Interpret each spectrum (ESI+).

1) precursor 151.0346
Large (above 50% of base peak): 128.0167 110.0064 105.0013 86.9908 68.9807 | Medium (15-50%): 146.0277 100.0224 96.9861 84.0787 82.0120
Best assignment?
Reads as magnesium adduct ion (MgC5H7N2O2+). It comes off at 0.2 min.

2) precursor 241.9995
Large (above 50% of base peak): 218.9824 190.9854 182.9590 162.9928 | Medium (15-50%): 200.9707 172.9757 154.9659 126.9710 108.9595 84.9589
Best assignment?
Likely inorganic or metal-containing ion. It comes off at 0.2 min.

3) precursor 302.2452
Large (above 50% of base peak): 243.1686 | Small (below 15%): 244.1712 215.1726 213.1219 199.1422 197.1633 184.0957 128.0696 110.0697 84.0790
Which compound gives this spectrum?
Fragment formulas: 243.1686 C12H23N2O3+, 199.1422 C10H19N2O2+, 84.0790 C5H10N+. Tentative composition C15H32N3O3+. It comes off at 0.2 min.

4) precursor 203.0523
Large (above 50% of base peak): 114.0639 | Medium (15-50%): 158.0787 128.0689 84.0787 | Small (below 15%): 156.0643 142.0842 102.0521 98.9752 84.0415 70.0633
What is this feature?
No confident match or formula. It comes off at 0.2 min.

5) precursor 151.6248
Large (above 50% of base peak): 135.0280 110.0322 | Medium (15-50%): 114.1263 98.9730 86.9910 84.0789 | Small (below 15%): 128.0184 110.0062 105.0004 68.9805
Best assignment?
Not annotated. It comes off at 0.3 min.

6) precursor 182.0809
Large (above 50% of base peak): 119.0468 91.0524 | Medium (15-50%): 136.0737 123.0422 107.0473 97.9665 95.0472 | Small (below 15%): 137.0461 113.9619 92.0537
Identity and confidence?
[M+H]+ of C9H11NO3, probably Tyrosine, NC(Cc1ccc(O)cc1)C(=O)O. Likely class: Carboxylic acids and derivatives. It comes off at 0.3 min.
Chance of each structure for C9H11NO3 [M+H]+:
Tyrosine, NC(Cc1ccc(O)cc1)C(=O)O: 0.88
something else: 0.12

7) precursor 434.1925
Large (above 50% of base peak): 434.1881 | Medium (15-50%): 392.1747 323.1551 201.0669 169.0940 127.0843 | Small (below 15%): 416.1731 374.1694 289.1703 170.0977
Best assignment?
Precursor loses C2H2O to 392.1747. It comes off at 0.4 min.

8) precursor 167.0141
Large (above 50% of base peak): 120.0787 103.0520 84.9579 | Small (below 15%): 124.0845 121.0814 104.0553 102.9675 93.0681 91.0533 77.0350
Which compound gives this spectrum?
Not annotated. It comes off at 0.5 min.

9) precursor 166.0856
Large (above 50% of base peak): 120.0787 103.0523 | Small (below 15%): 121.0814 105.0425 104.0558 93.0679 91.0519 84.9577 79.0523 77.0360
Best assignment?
Precursor loses CH2O2 to 120.0787. Low-mass fragments fit 120.0787 C8H10N+, 103.0523 C8H7+, 93.0679 C7H9+. It comes off at 0.5 min.

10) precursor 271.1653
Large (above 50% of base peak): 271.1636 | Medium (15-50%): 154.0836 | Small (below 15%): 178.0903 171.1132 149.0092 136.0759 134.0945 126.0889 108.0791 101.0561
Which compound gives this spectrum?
Tentative composition C13H23N2O4+. This scan alone may not settle the call. It comes off at 2.1 min.

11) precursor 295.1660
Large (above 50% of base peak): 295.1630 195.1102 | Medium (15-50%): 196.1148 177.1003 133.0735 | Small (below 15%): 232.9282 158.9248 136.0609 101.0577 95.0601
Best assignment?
Assigned ions: 195.1102 C10H15N2O2+, 177.1003 C10H13N2O+, 95.0601 C5H7N2+. Tentative composition C15H23N2O4+. It comes off at 2.4 min.

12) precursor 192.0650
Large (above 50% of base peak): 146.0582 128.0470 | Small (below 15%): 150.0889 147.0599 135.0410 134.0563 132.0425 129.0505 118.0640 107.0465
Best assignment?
Precursor loses C2H4O2 to 132.0425, CH2O2 + H2O to 128.0470. Low-mass fragments fit 118.0640 C8H8N+. It comes off at 2.6 min.

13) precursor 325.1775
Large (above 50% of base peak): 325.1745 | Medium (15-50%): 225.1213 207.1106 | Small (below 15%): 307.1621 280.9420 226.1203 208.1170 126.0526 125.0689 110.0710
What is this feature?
Candidate ion formulas, none certain: C16H25N2O5+ (score 0.40, explains 70%). Precursor loses H2O to 307.1621. It comes off at 2.7 min.

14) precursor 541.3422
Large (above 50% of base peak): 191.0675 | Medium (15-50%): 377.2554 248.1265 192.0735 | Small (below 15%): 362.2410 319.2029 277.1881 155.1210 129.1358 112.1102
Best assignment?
Fragments: 377.2554 C25H33N2O+, 191.0675 C11H11O3+. C30H45N4O5+; most likely C30H44N4O5 as [M+H]+. No structure assigned. It comes off at 2.9 min.

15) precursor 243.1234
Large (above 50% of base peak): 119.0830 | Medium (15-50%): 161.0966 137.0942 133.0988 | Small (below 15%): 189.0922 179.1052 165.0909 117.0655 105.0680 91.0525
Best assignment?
Composition C12H19O5+; not identified further. This scan alone may not settle the call. It comes off at 3.1 min.

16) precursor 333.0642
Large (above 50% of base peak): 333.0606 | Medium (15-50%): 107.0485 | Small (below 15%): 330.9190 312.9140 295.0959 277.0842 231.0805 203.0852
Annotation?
Composition C12H14N4NaO4S+; not identified further. This ion alone may not settle the call. It comes off at 3.9 min.

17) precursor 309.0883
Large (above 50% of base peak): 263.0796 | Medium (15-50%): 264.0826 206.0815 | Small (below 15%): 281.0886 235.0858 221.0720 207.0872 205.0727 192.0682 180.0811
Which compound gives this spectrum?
[M+H]+ of C17H12N2O4, probably Flazin, O=C(O)c1cc2c([nH]c3ccccc32)c(-c2ccc(CO)o2)n1. Likely class: Harmala alkaloids. It comes off at 4.1 min.
Chance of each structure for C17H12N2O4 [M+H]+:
Flazin, O=C(O)c1cc2c([nH]c3ccccc32)c(-c2ccc(CO)o2)n1: 0.81
something else: 0.19

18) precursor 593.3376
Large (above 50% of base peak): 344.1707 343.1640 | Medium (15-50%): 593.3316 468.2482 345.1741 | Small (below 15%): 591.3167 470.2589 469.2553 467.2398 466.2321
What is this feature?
C33H45N4O6+; most likely C33H44N4O6 as [M+H]+. No structure assigned. Likely class: Tetrapyrroles and derivatives. It comes off at 4.1 min.
Chance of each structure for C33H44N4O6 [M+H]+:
CCC1=C(C)C(=O)NC1CC1=NC(=Cc2[nH]c(CC3NC(=O)C(CC)C3C)c(C)c2CCC(=O)O)C(CCC(=O)O)=C1C (in silico): 0.12
CCC=C(C)C(Cc1[nH]c(C=C2N=C(CC3NC(=O)C(C)=C3CC)C(C)=C2CCC(=O)O)c(CCC(=O)O)c1C)NC=O: 0.04
something else: 0.84

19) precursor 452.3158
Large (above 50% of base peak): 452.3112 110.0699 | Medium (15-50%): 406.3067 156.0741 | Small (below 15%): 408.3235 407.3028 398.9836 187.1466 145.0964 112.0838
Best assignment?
Low-mass fragments fit 156.0741 C6H10N3O2+, 110.0699 C5H8N3+. It comes off at 4.3 min.

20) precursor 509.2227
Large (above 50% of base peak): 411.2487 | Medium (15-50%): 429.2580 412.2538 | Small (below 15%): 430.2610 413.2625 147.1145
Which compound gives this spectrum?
Candidate ion formulas, none certain: C26H37O8S+ (score 0.16, explains 82%). Precursor loses SO3 to 429.2580. It comes off at 4.5 min.

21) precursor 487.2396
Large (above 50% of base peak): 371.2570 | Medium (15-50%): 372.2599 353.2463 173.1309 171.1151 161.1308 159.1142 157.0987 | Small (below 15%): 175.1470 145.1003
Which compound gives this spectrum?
Tentative composition C24H39O8S+. Likely class: Steroids and steroid derivatives. This scan alone may not settle the call. It comes off at 4.5 min.
Chance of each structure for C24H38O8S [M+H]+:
CC(CCC(=O)O)C1CCC2C3C(OS(=O)(=O)O)CC4CC(=O)CCC4(C)C3CC(O)C12C: 0.14
something else: 0.86

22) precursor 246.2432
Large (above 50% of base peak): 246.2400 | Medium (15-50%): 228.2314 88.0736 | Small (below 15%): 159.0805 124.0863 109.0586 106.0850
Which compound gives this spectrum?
Composition C14H32NO2+; not identified further. This scan alone may not settle the call. It comes off at 4.5 min.

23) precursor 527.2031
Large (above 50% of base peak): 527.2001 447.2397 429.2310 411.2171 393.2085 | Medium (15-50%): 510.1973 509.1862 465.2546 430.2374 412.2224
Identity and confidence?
Precursor loses H2O to 509.1862, SO3 to 447.2397. It comes off at 4.6 min.

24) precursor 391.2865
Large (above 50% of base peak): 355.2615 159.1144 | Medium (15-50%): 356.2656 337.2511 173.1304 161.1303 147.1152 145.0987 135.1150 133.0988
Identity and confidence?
C24H39O4+; most likely C24H38O4 as [M+H]+. No structure assigned. Likely class: Steroids and steroid derivatives. It comes off at 4.8 min.
Chance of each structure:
CC(CCC(=O)O)C1CCC2C3CC(=O)C4CC(O)CCC4(C)C3CCC12C as [M+H]+: 0.16
3beta,7beta-Dihydroxychol-5-en-24-oic Acid, CC(CCC(=O)O)C1CCC2C3C(O)C=C4CC(O)CCC4(C)C3CCC12C as [M+H]+: 0.06
Muricholic acid, CC(CCC(=O)O)C1CCC2C3C(O)C(O)C4CC(O)CCC4(C)C3CCC12C as [M+H-H2O]+: 0.04
12alpha-hydroxy-3-oxo-5beta-cholan-24-oate, CC(CCC(=O)O)C1CCC2C3CCC4CC(=O)CCC4(C)C3CC(O)C12C as [M+H]+: 0.04
something else: 0.70

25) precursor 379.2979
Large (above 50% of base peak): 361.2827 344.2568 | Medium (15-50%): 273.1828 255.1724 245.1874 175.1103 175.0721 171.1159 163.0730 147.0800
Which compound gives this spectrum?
Peaks explained: 361.2827 C22H37N2O2+, 245.1874 C17H25O+. Tentative composition C22H39N2O3+. It comes off at 4.8 min.

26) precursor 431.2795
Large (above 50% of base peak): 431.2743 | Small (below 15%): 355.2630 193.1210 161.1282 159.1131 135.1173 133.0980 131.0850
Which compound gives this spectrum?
Peaks explained: 193.1210 C12H17O2+, 131.0850 C10H11+. Tentative composition C24H40NaO5+. It comes off at 4.8 min.

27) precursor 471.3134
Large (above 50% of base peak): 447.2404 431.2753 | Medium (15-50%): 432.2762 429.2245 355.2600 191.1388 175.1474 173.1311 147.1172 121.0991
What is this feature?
Tentative composition C29H43O5+. It comes off at 5.0 min.

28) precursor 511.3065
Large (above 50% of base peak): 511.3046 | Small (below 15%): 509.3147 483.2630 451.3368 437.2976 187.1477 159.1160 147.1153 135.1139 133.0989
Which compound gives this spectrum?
Precursor loses C2H2O3 to 437.2976. Low-mass fragments fit 147.1153 C11H15+, 133.0989 C10H13+. It comes off at 5.2 min.

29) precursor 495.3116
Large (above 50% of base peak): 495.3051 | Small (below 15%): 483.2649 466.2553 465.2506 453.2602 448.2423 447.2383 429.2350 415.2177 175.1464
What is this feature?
Tentative composition C29H44NaO5+. This ion alone may not settle the call. It comes off at 5.2 min.

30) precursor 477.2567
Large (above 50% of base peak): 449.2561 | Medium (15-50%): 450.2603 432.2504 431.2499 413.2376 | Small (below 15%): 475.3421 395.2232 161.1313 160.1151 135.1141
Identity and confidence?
Precursor loses CO to 449.2561. Low-mass fragments fit 161.1313 C12H17+. It comes off at 5.4 min.

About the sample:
Source: Mus musculus
Instrument: maXis
Sample: treatment: activating DREADD virus with C21; genotype: TH-Cre; material: feces; time: before C21
